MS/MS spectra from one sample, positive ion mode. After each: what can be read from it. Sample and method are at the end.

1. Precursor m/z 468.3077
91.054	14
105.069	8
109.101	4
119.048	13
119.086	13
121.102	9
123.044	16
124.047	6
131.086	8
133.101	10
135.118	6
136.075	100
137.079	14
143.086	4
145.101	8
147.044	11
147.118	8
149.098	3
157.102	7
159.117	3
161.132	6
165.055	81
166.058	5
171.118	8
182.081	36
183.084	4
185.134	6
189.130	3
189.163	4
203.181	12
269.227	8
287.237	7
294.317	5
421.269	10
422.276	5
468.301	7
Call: Low-mass fragments fit 161.132 C12H17+, 145.101 C11H13+, 133.101 C10H13+, 131.086 C10H11+, 121.102 C9H13+, 119.086 C9H11+, 105.069 C8H9+, 91.054 C7H7+. Ranked ion formulas (unconfirmed): C22H47NO7P+ 0.09. Observed at 7.3 min.

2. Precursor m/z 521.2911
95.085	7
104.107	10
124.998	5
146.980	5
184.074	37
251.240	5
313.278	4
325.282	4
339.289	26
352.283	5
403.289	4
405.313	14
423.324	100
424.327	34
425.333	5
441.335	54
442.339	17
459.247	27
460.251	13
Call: Low-mass fragments fit 104.107 C5H14NO+, 95.085 C7H11+. Observed at 6.9 min.

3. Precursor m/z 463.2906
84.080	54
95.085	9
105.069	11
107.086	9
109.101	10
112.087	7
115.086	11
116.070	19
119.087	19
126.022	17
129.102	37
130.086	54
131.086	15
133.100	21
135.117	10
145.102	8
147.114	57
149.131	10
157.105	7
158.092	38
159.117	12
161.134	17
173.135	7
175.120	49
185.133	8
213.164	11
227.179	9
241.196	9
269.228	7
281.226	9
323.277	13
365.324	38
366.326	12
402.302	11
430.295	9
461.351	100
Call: Low-mass fragments fit 159.117 C12H15+, 145.102 C11H13+, 135.117 C10H15+, 130.086 C6H12NO2+, 116.070 C5H10NO2+, 109.101 C8H13+, 107.086 C8H11+, 105.069 C8H9+, 95.085 C7H11+, 84.080 C5H10N+. Often a marker: 84.080 (lysine or pipecolate immonium); isomers are possible. Observed at 6.2 min.

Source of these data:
Sample origin: Kyphosus hawaiiensis
Instrument: maXis
Preparation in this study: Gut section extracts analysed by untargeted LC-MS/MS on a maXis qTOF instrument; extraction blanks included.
Treatment: mixed Sargassum and Gracilaria diet
Material: gut (foregut or midgut)
Setting: farmed
Project: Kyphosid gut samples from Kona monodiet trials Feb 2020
Tags: fish, seaweed, digestion, metabolomics
